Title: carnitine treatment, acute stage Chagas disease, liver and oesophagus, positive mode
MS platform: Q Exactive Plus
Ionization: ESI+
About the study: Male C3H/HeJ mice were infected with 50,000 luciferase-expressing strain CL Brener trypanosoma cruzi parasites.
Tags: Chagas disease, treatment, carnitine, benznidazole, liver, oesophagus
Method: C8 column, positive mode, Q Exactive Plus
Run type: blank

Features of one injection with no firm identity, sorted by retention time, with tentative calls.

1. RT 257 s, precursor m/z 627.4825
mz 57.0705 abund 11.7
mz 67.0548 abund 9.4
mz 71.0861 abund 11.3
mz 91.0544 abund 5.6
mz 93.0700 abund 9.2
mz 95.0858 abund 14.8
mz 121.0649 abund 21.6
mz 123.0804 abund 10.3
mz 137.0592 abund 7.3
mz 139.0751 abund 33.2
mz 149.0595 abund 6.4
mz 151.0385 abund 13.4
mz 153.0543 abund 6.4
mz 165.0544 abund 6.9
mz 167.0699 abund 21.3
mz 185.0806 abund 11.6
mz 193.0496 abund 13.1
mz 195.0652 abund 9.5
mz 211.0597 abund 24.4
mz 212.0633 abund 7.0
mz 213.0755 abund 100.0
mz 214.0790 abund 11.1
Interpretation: Ion formula probably C36H67O8+.

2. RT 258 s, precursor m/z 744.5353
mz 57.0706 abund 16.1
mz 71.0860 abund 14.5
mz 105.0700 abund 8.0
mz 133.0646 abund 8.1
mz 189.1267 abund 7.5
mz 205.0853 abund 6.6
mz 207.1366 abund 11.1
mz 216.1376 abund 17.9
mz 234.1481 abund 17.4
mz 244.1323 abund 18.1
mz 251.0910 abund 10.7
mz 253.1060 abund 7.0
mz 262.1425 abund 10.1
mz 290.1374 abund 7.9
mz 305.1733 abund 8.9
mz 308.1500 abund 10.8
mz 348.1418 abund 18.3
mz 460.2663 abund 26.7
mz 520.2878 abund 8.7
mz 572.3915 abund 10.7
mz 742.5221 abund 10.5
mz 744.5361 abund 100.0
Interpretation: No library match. No confident formula. Low-mass fragments fit 105.0700 C8H9+, 71.0860 C5H11+, 57.0706 C4H9+.

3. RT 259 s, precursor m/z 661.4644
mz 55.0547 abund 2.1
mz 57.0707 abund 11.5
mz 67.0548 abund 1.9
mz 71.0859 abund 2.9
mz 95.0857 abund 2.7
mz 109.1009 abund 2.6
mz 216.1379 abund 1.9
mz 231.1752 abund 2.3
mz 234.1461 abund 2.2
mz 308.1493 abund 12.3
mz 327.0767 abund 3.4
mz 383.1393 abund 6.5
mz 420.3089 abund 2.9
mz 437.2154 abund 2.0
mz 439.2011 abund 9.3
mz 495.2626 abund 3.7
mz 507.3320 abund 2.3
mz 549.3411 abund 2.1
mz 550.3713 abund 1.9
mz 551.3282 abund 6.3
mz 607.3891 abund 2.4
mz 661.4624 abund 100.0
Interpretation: Ion formula probably C37H66NaO8+. The call may need more than this one scan.

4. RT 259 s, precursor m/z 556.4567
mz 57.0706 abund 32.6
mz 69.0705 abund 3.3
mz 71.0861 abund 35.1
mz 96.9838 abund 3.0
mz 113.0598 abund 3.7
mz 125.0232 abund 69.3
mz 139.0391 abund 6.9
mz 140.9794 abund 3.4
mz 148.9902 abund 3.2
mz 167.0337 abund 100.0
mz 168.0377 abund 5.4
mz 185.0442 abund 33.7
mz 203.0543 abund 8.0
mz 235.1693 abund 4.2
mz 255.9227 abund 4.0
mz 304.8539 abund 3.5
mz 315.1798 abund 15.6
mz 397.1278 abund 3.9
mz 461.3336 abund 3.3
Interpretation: Ion formula probably C32H62NO6+.

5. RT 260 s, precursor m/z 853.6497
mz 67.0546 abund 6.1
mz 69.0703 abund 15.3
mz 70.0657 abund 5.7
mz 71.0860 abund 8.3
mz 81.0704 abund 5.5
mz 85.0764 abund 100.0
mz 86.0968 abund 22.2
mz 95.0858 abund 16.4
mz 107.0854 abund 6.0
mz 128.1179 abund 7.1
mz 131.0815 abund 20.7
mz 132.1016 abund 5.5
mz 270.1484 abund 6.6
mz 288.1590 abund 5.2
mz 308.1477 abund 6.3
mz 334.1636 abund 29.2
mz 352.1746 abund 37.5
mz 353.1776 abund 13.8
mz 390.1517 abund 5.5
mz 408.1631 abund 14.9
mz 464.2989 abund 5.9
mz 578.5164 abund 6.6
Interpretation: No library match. No confident formula. Low-mass fragments fit 131.0815 C5H11N2O2+, 128.1179 C6H14N3+, 95.0858 C7H11+, 86.0968 C5H12N+, 85.0764 C4H9N2+, 71.0860 C5H11+, 69.0703 C5H9+, 67.0546 C5H7+.

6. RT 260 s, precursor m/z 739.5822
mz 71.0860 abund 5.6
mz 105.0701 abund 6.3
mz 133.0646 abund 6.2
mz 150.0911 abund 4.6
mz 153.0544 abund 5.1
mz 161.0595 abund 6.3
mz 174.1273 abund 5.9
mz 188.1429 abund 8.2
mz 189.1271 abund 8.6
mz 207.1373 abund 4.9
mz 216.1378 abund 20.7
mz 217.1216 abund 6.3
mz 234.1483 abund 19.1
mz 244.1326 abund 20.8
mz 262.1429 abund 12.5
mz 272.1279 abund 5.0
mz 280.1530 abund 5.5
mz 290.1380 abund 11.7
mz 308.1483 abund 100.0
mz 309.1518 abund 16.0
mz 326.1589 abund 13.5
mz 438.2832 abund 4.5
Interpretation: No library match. Ranked ion formulas (unconfirmed): C42H79N2O8+ (100% of fragment height). Low-mass fragments fit 174.1273 C12H16N+, 105.0701 C8H9+, 71.0860 C5H11+.

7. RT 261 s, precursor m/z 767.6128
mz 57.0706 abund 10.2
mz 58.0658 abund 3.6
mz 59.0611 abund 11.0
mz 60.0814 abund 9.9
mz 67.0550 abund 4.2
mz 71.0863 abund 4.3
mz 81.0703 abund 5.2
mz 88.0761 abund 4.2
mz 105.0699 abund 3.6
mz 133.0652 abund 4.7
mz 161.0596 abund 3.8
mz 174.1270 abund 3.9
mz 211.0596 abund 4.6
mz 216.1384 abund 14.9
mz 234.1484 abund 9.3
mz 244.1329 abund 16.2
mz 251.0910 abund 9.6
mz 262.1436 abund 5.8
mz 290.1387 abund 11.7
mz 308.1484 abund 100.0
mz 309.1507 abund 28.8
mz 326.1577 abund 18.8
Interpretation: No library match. No confident formula. Low-mass fragments fit 81.0703 C6H9+, 60.0814 C3H10N+, 59.0611 C2H7N2+, 57.0706 C4H9+.

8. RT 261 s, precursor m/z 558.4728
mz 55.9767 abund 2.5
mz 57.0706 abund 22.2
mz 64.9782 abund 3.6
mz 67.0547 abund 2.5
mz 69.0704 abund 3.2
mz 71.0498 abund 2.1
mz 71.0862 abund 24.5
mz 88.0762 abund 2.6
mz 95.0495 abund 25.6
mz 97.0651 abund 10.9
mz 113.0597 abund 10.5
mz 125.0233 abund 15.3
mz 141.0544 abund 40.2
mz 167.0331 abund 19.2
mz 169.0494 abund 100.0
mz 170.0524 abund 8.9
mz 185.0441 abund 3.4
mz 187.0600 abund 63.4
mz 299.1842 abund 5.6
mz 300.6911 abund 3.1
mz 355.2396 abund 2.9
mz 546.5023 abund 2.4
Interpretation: Ion C32H64NO6+, likely [M+NH4]+ of C32H60O6; structure open.

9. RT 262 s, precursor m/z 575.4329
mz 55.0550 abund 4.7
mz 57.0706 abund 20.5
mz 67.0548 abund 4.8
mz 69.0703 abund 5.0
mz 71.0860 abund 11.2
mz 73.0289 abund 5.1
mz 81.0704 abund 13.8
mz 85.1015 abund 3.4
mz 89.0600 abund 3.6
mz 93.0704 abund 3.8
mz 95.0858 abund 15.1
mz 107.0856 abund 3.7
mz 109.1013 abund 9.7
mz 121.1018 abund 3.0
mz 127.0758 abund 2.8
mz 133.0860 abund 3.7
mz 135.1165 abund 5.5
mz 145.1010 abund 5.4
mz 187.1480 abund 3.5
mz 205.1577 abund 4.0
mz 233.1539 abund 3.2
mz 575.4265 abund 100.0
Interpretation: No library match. No confident formula. Low-mass fragments fit 145.1010 C11H13+, 135.1165 C10H15+, 109.1013 C8H13+, 95.0858 C7H11+, 81.0704 C6H9+, 73.0289 C3H5O2+, 71.0860 C5H11+, 57.0706 C4H9+.

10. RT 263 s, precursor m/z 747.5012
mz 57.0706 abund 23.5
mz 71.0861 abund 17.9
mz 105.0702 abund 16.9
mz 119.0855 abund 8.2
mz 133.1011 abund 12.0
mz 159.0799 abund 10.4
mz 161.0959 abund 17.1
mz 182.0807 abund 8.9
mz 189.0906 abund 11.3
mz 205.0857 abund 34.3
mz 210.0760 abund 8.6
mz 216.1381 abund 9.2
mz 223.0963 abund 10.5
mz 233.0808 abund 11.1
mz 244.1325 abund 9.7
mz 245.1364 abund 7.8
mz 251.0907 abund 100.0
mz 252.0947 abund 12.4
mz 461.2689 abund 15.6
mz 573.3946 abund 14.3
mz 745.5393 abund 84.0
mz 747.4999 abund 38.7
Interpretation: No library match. No confident formula. Low-mass fragments fit 133.1011 C10H13+, 119.0855 C9H11+, 105.0702 C8H9+, 71.0861 C5H11+, 57.0706 C4H9+.

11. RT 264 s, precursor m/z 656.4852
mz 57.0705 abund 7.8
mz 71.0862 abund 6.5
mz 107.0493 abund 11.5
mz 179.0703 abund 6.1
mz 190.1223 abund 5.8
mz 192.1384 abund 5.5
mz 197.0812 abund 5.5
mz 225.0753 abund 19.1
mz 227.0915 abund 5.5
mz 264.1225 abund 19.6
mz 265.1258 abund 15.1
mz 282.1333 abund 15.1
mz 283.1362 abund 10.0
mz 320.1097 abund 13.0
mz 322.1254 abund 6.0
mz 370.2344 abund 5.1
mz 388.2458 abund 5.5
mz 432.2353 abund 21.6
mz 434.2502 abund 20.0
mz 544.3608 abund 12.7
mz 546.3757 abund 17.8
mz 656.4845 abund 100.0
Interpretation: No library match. No confident formula. Low-mass fragments fit 107.0493 C7H7O+, 71.0862 C5H11+, 57.0705 C4H9+.

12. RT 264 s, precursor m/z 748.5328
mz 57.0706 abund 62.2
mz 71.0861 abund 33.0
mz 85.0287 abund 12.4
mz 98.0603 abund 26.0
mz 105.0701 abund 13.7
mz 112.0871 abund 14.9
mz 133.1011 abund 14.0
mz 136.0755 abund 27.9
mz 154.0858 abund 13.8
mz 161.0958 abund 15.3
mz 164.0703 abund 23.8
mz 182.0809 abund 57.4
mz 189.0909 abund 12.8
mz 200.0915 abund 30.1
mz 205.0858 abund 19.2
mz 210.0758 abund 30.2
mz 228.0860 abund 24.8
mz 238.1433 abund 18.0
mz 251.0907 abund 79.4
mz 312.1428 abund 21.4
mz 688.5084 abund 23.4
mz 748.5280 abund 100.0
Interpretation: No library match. No confident formula. Low-mass fragments fit 133.1011 C10H13+, 105.0701 C8H9+, 98.0603 C5H8NO+, 85.0287 C4H5O2+, 71.0861 C5H11+, 57.0706 C4H9+.

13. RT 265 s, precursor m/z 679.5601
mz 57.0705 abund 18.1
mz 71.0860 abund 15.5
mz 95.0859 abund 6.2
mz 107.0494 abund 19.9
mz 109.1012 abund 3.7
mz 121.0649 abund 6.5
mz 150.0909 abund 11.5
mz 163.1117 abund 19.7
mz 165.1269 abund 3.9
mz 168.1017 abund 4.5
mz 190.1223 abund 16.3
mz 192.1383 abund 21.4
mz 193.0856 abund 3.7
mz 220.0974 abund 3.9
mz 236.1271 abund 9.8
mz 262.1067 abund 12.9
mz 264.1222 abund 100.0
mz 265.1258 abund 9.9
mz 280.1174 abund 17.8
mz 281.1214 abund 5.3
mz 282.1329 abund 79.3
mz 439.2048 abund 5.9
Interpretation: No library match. Ranked ion formulas (unconfirmed): C40H75N2O6+ (93% of fragment height). Low-mass fragments fit 121.0649 C8H9O+, 107.0494 C7H7O+, 95.0859 C7H11+, 71.0860 C5H11+, 57.0705 C4H9+.

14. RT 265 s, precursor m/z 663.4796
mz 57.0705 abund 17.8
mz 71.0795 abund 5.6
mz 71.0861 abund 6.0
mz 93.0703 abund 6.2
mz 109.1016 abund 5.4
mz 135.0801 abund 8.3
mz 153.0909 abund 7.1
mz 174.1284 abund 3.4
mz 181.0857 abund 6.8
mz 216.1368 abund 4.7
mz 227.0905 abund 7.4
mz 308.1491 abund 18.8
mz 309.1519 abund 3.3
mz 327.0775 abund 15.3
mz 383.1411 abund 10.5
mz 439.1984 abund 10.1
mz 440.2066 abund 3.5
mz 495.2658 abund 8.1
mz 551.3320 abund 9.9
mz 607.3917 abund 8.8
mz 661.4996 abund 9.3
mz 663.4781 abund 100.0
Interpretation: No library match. No confident formula. Low-mass fragments fit 174.1284 C12H16N+, 109.1016 C8H13+, 93.0703 C7H9+, 71.0861 C5H11+, 57.0705 C4H9+.

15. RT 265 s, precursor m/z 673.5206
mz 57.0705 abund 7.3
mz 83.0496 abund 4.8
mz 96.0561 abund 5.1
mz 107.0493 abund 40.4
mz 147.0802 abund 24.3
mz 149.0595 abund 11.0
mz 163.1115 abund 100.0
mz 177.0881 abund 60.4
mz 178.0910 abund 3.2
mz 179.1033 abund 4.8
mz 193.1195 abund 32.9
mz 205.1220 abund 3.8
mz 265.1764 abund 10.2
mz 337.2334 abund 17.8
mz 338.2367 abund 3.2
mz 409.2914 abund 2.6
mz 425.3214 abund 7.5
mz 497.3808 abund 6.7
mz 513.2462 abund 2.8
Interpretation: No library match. No confident formula. Low-mass fragments fit 107.0493 C7H7O+, 57.0705 C4H9+.

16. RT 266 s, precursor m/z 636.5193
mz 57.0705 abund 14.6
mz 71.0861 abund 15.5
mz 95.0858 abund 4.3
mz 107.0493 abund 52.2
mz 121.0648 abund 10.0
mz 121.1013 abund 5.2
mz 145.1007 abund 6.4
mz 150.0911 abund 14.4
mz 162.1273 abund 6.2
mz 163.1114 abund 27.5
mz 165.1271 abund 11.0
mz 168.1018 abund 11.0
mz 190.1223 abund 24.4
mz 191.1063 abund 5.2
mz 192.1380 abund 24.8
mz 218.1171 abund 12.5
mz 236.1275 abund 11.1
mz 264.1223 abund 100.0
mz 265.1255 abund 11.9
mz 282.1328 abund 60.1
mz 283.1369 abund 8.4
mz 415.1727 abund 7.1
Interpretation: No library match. Ranked ion formulas (unconfirmed): C38H70NO6+ (93% of fragment height). Top candidate: [M+NH4]+ of C38H66O6. Low-mass fragments fit 162.1273 C11H16N+, 145.1007 C11H13+, 121.1013 C9H13+, 107.0493 C7H7O+, 71.0861 C5H11+, 57.0705 C4H9+.

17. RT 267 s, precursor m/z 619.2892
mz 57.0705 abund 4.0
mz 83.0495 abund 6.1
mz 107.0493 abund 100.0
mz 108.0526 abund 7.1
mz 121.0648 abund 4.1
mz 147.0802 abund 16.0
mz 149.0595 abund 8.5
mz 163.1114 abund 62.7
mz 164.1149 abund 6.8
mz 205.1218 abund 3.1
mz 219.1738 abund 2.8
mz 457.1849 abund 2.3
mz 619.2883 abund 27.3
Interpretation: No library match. No confident formula. Low-mass fragments fit 107.0493 C7H7O+, 83.0495 C5H7O+.

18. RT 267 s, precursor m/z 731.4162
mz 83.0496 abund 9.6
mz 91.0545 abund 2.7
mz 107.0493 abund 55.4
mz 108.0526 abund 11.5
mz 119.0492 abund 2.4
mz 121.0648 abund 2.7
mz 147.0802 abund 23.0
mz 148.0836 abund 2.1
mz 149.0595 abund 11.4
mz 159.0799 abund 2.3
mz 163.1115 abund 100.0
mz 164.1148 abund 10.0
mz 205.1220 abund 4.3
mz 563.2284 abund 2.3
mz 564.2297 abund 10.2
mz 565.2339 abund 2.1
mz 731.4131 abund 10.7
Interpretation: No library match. No confident formula. Low-mass fragments fit 107.0493 C7H7O+, 83.0496 C5H7O+.

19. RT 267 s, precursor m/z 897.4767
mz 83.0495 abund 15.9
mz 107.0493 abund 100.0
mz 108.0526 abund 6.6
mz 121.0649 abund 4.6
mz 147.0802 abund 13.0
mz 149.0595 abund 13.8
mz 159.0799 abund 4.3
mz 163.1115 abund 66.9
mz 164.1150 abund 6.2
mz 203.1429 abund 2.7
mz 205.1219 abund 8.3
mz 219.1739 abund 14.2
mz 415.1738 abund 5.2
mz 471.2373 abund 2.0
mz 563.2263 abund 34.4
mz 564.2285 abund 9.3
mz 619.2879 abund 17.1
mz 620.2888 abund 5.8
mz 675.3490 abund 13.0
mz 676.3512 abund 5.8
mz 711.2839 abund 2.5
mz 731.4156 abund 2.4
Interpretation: Ion formula probably C53H69O12+.
Chance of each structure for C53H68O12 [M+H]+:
  CC(C)(C)c1cc(CCC(=O)OCC(COC(=O)CCc2ccc(O)cc2)(COC(=O)CCc2ccc(O)cc2)COC(=O)CCc2cc(C(C)(C)C)c(O)c(C(C)(C)C)c2)ccc1O (in silico) 0.14
  none of these 0.86

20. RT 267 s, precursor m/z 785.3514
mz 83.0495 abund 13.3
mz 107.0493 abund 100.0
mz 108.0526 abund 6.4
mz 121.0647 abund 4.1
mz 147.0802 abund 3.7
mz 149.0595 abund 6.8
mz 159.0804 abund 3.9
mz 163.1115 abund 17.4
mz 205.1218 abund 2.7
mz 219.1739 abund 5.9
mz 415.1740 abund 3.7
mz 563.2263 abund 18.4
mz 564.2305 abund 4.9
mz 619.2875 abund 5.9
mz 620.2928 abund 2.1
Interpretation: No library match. No confident formula. Low-mass fragments fit 107.0493 C7H7O+, 83.0495 C5H7O+.

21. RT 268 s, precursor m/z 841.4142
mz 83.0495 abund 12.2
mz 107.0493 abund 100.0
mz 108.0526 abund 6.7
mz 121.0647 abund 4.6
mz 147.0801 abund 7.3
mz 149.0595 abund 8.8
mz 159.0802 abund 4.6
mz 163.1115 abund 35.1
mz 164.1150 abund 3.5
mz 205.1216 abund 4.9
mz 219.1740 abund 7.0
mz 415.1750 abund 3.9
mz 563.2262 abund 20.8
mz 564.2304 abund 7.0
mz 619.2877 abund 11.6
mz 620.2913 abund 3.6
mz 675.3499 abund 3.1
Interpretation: [M+H]+ of C49H60O12; best candidate, uncertain: CC(C)(C)c1cc(CCC(=O)OCC(COC(=O)CCc2ccc(O)cc2)(COC(=O)CCc2ccc(O)cc2)COC(=O)CCc2ccc(O)cc2)cc(C(C)(C)C)c1O. Class: Carboxylic acids and derivatives.
Chance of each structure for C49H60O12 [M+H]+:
  CC(C)(C)c1cc(CCC(=O)OCC(COC(=O)CCc2ccc(O)cc2)(COC(=O)CCc2ccc(O)cc2)COC(=O)CCc2ccc(O)cc2)cc(C(C)(C)C)c1O 0.60
  none of these 0.40

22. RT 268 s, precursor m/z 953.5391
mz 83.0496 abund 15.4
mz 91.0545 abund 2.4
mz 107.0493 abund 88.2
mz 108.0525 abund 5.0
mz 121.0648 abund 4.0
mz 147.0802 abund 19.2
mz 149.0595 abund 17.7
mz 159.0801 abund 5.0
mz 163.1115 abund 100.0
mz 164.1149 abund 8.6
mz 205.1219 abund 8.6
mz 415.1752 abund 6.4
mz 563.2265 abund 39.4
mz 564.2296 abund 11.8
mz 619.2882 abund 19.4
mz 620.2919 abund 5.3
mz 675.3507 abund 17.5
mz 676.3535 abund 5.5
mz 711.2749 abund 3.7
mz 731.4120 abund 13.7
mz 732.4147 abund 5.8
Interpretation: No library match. No confident formula. Low-mass fragments fit 107.0493 C7H7O+, 83.0496 C5H7O+.
